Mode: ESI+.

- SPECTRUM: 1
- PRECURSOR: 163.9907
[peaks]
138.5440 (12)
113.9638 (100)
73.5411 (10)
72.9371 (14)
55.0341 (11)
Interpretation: Reads as inorganic or metal-containing ion. This scan alone may not settle the call. Retention time: 24.3 min. CE 30.

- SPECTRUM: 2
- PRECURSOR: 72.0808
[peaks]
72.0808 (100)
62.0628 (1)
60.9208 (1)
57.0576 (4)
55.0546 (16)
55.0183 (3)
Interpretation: Ion formula C4H10N+; adduct and structure open. Retention time: 24.4 min. CE 30.
Fragment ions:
  55.0546: C4H7+ loss of NH3
  72.0808: C4H10N+ precursor

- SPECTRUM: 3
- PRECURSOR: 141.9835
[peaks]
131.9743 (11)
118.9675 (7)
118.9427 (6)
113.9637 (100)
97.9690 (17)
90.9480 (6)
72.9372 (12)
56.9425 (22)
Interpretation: Reads as inorganic or metal-containing ion. The spectrum may be mixed. Retention time: 24.4 min. CE 30.

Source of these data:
MS platform: Thermo Q Exactive Orbitrap
Study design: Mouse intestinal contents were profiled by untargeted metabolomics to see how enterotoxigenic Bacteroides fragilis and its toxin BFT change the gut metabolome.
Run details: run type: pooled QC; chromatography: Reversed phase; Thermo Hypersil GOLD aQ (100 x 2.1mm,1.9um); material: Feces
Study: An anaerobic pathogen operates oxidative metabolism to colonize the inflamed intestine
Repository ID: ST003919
